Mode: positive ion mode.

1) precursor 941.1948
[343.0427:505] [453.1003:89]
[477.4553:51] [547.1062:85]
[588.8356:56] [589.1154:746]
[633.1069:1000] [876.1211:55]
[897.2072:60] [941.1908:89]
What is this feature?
Likely formula C41H42O24 ([M+Na]+, ion C41H42NaO24+). Another ion of the same compound would help confirm this. Observed at 5.1 min.
Peak formulas, by exact mass: 343.0427 C15H12NaO8+; 453.1003 C18H22NaO12+; 547.1062 C23H24NaO14+; 589.1154 C25H26NaO15+; 633.1069 C26H26NaO17+; 897.2072 C40H42NaO22+ loss of CO2; 941.1908 C41H42NaO24+ (precursor)

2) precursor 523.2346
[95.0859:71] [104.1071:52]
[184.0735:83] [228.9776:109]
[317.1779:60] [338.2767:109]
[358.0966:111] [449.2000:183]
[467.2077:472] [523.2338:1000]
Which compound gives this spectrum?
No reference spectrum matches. Formula: undetermined. By mass alone: 104.1071 C5H14NO+, 95.0859 C7H11+. Observed at 8.5 min.

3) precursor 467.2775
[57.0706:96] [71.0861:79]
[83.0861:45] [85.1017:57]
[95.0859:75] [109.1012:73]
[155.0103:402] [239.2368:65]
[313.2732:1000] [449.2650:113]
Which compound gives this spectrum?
Ion formula probably C22H44O8P+. Likely class: Glycerophospholipids. Observed at 8.5 min.
Peak formulas, by exact mass: 57.0706 C4H9+; 71.0861 C5H11+; 83.0861 C6H11+; 85.1017 C6H13+; 95.0859 C7H11+; 109.1012 C8H13+; 155.0103 C3H8O5P+; 239.2368 C16H31O+; 313.2732 C19H37O3+

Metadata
Organism: Salvia verticillata
MS platform: Orbitrap Fusion
Study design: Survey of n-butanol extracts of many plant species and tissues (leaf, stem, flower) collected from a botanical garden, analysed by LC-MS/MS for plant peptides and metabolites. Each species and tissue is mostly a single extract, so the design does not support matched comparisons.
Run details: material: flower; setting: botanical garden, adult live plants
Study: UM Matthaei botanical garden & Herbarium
Keywords: Plant peptides
Repository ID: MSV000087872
